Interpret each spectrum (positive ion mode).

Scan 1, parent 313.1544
	89.0598;100
	120.0811;74 C8H10N+ (C10H11NO3 lost)
	133.0863;52
	80.0547;18
	73.0287;18 C3H5O2+
	177.1125;17
	107.0494;15 C7H7O+
	102.0677;12
	87.0442;11 C4H7O2+
	248.1648;11
	123.0444;11 C7H7O2+ (C11H14N2O lost)
	161.0964;9 C11H13O+ (C7H8N2O2 lost)
	72.0811;9 C4H10N+
	294.1707;8
	107.0857;7 C8H11+
	121.1014;6 C9H13+ (C9H8N2O3 lost)
	150.0916;6 C9H12NO+ (C9H9NO2 lost)
	142.1229;6 C8H16NO+ (C10H5NO2 lost)
	166.0865;6 C9H12NO2+ (C9H9NO lost)
	207.1017;6 C12H15O3+ (C6H6N2 lost)
	84.0810;5 C5H10N+
	199.1257;5
	134.0895;5
	296.1849;5
	91.8920;5
	121.0846;5
	248.9006;4
	81.0701;4 C6H9+
Interpretation: [M+H]+ of C18H20N2O3; probably Phe-Phe, NC(Cc1ccccc1)C(=O)NC(Cc1ccccc1)C(=O)O or a near isomer. Likely class: Carboxylic acids and derivatives. It comes off at 2.8 min.
Ranked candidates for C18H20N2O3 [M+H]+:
  Phe-Phe, NC(Cc1ccccc1)C(=O)NC(Cc1ccccc1)C(=O)O (84%)
  none of these (16%)

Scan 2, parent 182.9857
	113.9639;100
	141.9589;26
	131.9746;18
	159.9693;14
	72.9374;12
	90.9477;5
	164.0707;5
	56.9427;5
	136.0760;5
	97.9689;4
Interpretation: Likely inorganic or metal-containing ion. It comes off at 2.8 min.

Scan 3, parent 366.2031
	207.1133;100 C11H15N2O2+ (C7H13NO3 lost)
	120.0811;32 C8H10N+
	235.1079;17 C12H15N2O3+ (C6H13NO2 lost)
	86.0965;12 C5H12N+
	208.1172;11
	87.0555;9 C3H7N2O+
	162.0914;9 C10H12NO+
	84.0810;6 C5H10N+
	126.0917;5 C7H12NO+
	136.0763;5 C8H10NO+
	70.0655;4 C4H8N+
	60.0448;4 C2H6NO+
Interpretation: C18H28N3O5+; most likely C18H27N3O5 as [M+H]+. No structure assigned. Likely class: Polypeptides. It comes off at 2.8 min.
Ranked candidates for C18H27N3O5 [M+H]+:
  Ser-Phe-Leu, CC(C)CC(NC(=O)C(Cc1ccccc1)NC(=O)C(N)CO)C(=O)O (20%)
  Ser-Phe-Ile, CCC(C)C(NC(=O)C(Cc1ccccc1)NC(=O)C(N)CO)C(=O)O (14%)
  none of these (66%)

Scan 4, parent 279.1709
	116.0708;100 C5H10NO2+ (C10H13NO lost)
	247.1443;90 C14H19N2O2+ (CH4O lost)
	120.0811;84 C8H10N+ (C7H13NO3 lost)
	219.1132;80 C12H15N2O2+ (C3H8O lost)
	70.0655;46 C4H8N+
	107.0492;45 C7H7O+ (C8H16N2O2 lost)
	180.1387;38 C11H18NO+ (C4H5NO2 lost)
	279.1698;24 C15H23N2O3+ (precursor)
	101.0599;24 C5H9O2+ (C10H14N2O lost)
	72.0811;20 C4H10N+
	175.0537;19
	220.1162;16
	86.0965;16 C5H12N+ (C10H11NO3 lost)
	55.0547;15 C4H7+
	124.0759;14 C7H10NO+ (C8H13NO2 lost)
	221.0809;13
	132.1022;12 C6H14NO2+ (C9H9NO lost)
	180.0771;12
	106.0488;12
	146.1177;11 C7H16NO2+ (C8H7NO lost)
	168.1021;11 C9H14NO2+ (C6H9NO lost)
	262.1069;11
	104.0530;10
	180.1022;9 C10H14NO2+ (C5H9NO lost)
	248.1473;9
	105.0700;9 C8H9+ (C7H14N2O3 lost)
	140.1074;9 C8H14NO+ (C7H9NO2 lost)
	216.9503;9
Interpretation: C15H23N2O3+; most likely C15H22N2O3 as [M+H]+. No structure assigned. Likely class: Carboxylic acids and derivatives. A better scan would help confirm this. It comes off at 2.8 min.
Ranked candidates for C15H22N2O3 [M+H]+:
  COC(=O)C(Cc1ccccc1)NC(=O)C(N)C(C)C (18%)
  none of these (82%)

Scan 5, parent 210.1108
	194.1181;100
	210.1126;65 C11H16NO3+ (precursor)
	110.0602;45 C6H8NO+ (C5H8O2 lost)
	166.1228;38 C10H16NO+ (CO2 lost)
	151.1122;25 C10H15O+ (CHNO2 lost)
	147.1170;22
	164.1073;21 C10H14NO+ (CH2O2 lost)
	193.1228;19
	81.0336;18 C5H5O+ (C6H11NO2 lost)
	150.0915;18 C9H12NO+ (C2H4O2 lost)
	83.0859;17 C6H11+ (C5H5NO3 lost)
	87.0443;15 C4H7O2+ (C7H9NO lost)
	55.0548;15 C4H7+ (C7H9NO3 lost)
	101.0601;14 C5H9O2+ (C6H7NO lost)
	126.0917;14 C7H12NO+ (C4H4O2 lost)
	124.0762;14 C7H10NO+ (C4H6O2 lost)
	81.0702;13 C6H9+ (C5H7NO3 lost)
	119.0860;13 C9H11+ (C2H5NO3 lost)
	175.1125;12
	133.1018;12 C10H13+ (CH3NO3 lost)
	109.0650;11 C7H9O+ (C4H7NO2 lost)
	95.0495;10 C6H7O+ (C5H9NO2 lost)
	168.0772;10
	83.0494;10 C5H7O+ (C6H9NO2 lost)
	105.0702;10 C8H9+ (C3H7NO3 lost)
	192.1026;9 C11H14NO2+ (H2O lost)
	149.0962;9 C10H13O+ (CH3NO2 lost)
	97.0651;9 C6H9O+ (C5H7NO2 lost)
Interpretation: Ion formula probably C11H16NO3+. It comes off at 2.8 min.

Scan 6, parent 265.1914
	265.1912;100 C15H25N2O2+ (precursor)
	101.0599;15 C5H9O2+ (C10H16N2 lost)
	165.1389;12 C10H17N2+ (C5H8O2 lost)
	55.0548;7 C4H7+
	59.0496;4 C3H7O+
	109.0763;4 C6H9N2+ (C9H16O2 lost)
	83.0493;3 C5H7O+ (C10H18N2O lost)
	151.1232;2 C9H15N2+ (C6H10O2 lost)
	209.1292;2 C11H17N2O2+ (C4H8 lost)
	182.0497;2
	166.1424;2
	131.0708;2
	207.1494;2 C12H19N2O+ (C3H6O lost)
	107.0493;1 C7H7O+ (C8H18N2O lost)
	150.1154;1
	248.0959;1
	121.0652;1 C8H9O+ (C7H16N2O lost)
	120.0810;1 C8H10N+ (C7H15NO2 lost)
	100.0757;1 C5H10NO+ (C10H15NO lost)
	249.1100;1
	211.1334;1
	97.0651;1 C6H9O+ (C9H16N2O lost)
	71.0494;1 C4H7O+ (C11H18N2O lost)
	95.0856;1 C7H11+ (C8H14N2O2 lost)
	142.0656;1 C10H8N+ (C5H17NO2 lost)
	248.1280;1
	247.1327;1
	98.0602;1 C5H8NO+ (C10H17NO lost)
Interpretation: Ion formula probably C15H25N2O2+. It comes off at 2.8 min.

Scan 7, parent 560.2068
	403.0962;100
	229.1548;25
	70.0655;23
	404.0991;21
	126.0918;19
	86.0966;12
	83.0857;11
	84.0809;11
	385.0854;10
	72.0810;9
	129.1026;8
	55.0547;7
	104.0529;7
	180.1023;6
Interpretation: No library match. Formula candidates: C27H34N3O8S+ (score 0.16, explains 90%). Fragments with one fitting formula: 129.1026 C6H13N2O+, 126.0918 C7H12NO+, 86.0966 C5H12N+, 84.0809 C5H10N+, 83.0857 C6H11+, 72.0810 C4H10N+, 70.0655 C4H8N+, 55.0547 C4H7+. It comes off at 2.8 min.

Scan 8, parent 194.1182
	194.1181;100 C11H16NO2+ (precursor)
	89.0598;70
	135.1172;52 C10H15+ (CHNO2 lost)
	135.0444;27 C8H7O2+ (C3H9N lost)
	109.9589;27
	166.1229;26 C10H16NO+ (CO lost)
	177.1276;20
	133.0863;17
	119.0857;16 C9H11+ (C2H5NO2 lost)
	138.1281;15 C9H16N+ (C2O2 lost)
	93.0700;15 C7H9+ (C4H7NO2 lost)
	107.0857;14 C8H11+ (C3H5NO2 lost)
	81.0701;13 C6H9+ (C5H7NO2 lost)
	130.0171;12
	149.9618;11
	124.1125;11 C8H14N+ (C3H2O2 lost)
	153.9489;10
	121.1014;10 C9H13+ (C2H3NO2 lost)
	97.0650;9 C6H9O+ (C5H7NO lost)
	152.1073;9 C9H14NO+ (C2H2O lost)
	95.0857;9 C7H11+ (C4H5NO2 lost)
	159.1172;8
	131.9511;8
	133.1016;8 C10H13+ (CH3NO2 lost)
	97.1014;7 C7H13+ (C4H3NO2 lost)
	170.9733;7
	122.0602;7 C7H8NO+ (C4H8O lost)
	79.0544;7 C6H7+ (C5H9NO2 lost)
Interpretation: Ion formula probably C11H16NO2+. It comes off at 2.8 min.

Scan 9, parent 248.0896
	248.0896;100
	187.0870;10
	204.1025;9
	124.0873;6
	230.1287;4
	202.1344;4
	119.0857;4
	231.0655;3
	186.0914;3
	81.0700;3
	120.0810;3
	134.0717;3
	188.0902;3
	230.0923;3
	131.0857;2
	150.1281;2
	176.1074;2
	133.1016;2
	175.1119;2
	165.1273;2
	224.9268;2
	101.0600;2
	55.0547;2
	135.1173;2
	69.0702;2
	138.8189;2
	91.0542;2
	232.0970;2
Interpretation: Ion formula C11H15NNaO4+; adduct and structure open. This ion alone may not settle the call. It comes off at 2.8 min.

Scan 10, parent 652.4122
	89.0598;100 C4H9O2+
	133.0863;56 C6H13O3+
	87.0441;21 C4H7O2+
	86.0965;12
	177.1125;11 C8H17O4+
	180.1023;10 C10H14NO2+
	70.0655;9
	120.0812;8
	347.1819;8
	84.0809;7
	131.0702;6 C6H11O3+
	159.0920;6
	302.1132;5
	601.6481;5
	332.0349;5
	235.2879;5
	503.8503;4
	127.8998;4
	84.1130;4
	134.0743;4
Interpretation: [M+NH4]+ of C28H58O15, probably HO-PEG14-OH, OCCOCCOCCOCCOCCOCCOCCOCCOCCOCCOCCOCCOCCOCCO. Likely class: Organooxygen compounds. It comes off at 2.9 min.
Ranked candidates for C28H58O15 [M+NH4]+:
  HO-PEG14-OH, OCCOCCOCCOCCOCCOCCOCCOCCOCCOCCOCCOCCOCCOCCO (82%)
  none of these (18%)

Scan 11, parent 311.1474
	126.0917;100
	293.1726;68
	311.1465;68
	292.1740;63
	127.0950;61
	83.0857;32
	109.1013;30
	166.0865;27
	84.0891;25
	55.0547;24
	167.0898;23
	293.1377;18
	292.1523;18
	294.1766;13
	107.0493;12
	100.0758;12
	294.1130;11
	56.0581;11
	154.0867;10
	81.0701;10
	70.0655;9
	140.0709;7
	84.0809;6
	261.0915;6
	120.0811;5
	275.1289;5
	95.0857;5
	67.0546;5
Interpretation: Ion formula probably C14H24NaO6+. The call may need more than this one scan. Some main peaks are unassigned, so the spectrum may be mixed. It comes off at 2.9 min.

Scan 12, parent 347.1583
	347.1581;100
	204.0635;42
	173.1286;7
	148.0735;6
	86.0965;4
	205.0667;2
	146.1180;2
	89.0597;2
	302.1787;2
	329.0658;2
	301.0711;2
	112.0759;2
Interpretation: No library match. Formula candidates: C16H24N2NaO5+ (score 0.23, explains 84%). Fragments with one fitting formula: 173.1286 C8H17N2O2+, 146.1180 C7H16NO2+, 89.0597 C4H9O2+, 86.0965 C5H12N+. It comes off at 2.9 min.

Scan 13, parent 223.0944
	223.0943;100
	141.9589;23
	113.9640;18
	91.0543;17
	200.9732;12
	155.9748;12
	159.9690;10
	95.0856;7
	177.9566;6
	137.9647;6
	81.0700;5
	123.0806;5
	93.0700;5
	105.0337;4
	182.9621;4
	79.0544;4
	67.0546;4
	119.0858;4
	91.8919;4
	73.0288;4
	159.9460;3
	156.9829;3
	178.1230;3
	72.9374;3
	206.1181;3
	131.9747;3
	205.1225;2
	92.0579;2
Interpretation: Ion formula probably C10H16NaO4+. A better scan would help confirm this. It comes off at 2.9 min.

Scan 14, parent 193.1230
	147.1172;100 C11H15+ (CH2O2 lost)
	193.1228;97 C12H17O2+ (precursor)
	175.1120;82 C12H15O+ (H2O lost)
	157.1013;39 C12H13+ (2 H2O lost)
	107.9600;32
	119.0858;21 C9H11+ (C3H6O2 lost)
	128.0195;19
	89.0599;19
	149.0964;18 C10H13O+ (C2H4O lost)
	81.0702;18 C6H9+ (C6H8O2 lost)
	97.0649;17 C6H9O+ (C6H8O lost)
	133.1015;16 C10H13+ (C2H4O2 lost)
	135.0443;15 C8H7O2+ (C4H10 lost)
	91.0542;15 C7H7+ (C5H10O2 lost)
	109.9590;13
	105.0700;13 C8H9+ (C4H8O2 lost)
	67.0546;12 C5H7+ (C7H10O2 lost)
	176.1157;12
	95.0492;12 C6H7O+ (C6H10O lost)
	151.9500;12
	113.0598;11 C6H9O2+ (C6H8 lost)
	109.0650;11 C7H9O+ (C5H8O lost)
	129.0703;11 C10H9+ (C2H8O2 lost)
	130.0171;10
	69.0702;10 C5H9+ (C7H8O2 lost)
	138.1281;10
	58.0656;9
	148.1205;9
Interpretation: C12H17O2+; most likely C12H16O2 as [M+H]+. No structure assigned. It comes off at 3.0 min.
Ranked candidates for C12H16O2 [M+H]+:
  Senkyunolide A, CCCCC1OC(=O)C2=C1CCC=C2 (11%)
  none of these (89%)

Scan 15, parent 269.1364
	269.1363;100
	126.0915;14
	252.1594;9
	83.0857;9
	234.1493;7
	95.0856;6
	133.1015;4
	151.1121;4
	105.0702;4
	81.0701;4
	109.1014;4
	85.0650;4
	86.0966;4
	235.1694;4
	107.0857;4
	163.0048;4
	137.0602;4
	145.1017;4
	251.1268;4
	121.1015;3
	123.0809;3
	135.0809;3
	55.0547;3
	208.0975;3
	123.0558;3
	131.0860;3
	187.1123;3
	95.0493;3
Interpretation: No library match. No formula scored well. Losses from the precursor: H2O to 251.1268. Fragments with one fitting formula: 145.1017 C11H13+, 133.1015 C10H13+, 131.0860 C10H11+, 126.0915 C7H12NO+, 123.0558 C6H7N2O+, 109.1014 C8H13+, 107.0857 C8H11+, 105.0702 C8H9+, 95.0856 C7H11+, 86.0966 C5H12N+, 85.0650 C5H9O+, 83.0857 C6H11+, 81.0701 C6H9+, 55.0547 C4H7+. It comes off at 3.0 min.

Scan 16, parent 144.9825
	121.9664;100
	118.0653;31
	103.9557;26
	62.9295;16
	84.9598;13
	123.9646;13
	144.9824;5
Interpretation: Likely inorganic or metal-containing ion. It comes off at 3.0 min.

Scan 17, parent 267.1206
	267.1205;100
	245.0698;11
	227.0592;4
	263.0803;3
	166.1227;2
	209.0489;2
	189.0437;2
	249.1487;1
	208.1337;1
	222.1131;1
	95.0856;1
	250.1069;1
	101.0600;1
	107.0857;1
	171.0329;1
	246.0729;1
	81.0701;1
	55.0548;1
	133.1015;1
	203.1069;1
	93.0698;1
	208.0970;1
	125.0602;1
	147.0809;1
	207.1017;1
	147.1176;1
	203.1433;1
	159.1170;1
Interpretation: Ion formula C12H20NaO5+; adduct and structure open. This ion alone may not settle the call. It comes off at 3.0 min.

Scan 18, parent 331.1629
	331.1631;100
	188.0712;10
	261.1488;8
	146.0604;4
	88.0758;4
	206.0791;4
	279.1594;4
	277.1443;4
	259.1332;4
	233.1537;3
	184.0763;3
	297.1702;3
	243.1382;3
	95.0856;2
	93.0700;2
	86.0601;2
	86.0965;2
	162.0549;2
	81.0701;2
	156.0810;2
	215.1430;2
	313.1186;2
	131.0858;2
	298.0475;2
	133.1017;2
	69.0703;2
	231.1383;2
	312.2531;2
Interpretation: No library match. No formula scored well. Fragments with one fitting formula: 133.1017 C10H13+, 131.0858 C10H11+, 95.0856 C7H11+, 93.0700 C7H9+, 88.0758 C4H10NO+, 86.0965 C5H12N+, 86.0601 C4H8NO+, 81.0701 C6H9+, 69.0703 C5H9+. It comes off at 3.0 min.

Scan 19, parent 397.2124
	272.1283;100 C16H18NO3+ (C7H11NO lost)
	273.1318;17
	126.0917;11 C7H12NO+
	83.0857;6 C6H11+
	55.0548;4 C4H7+
Interpretation: Ion formula probably C23H29N2O4+. It comes off at 3.1 min.

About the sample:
Organism or sample type: Homo sapiens
Mass spectrometer: Q Exactive
Preparation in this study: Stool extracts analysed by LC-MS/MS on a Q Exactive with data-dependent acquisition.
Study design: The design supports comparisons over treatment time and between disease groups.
This injection: material: feces; clinical group: inflammatory bowel disease; time: week 2
Dataset: Untargeted Metabolomics Samples UCSD
Tags: untargeted metabolomics, LCMS
MassIVE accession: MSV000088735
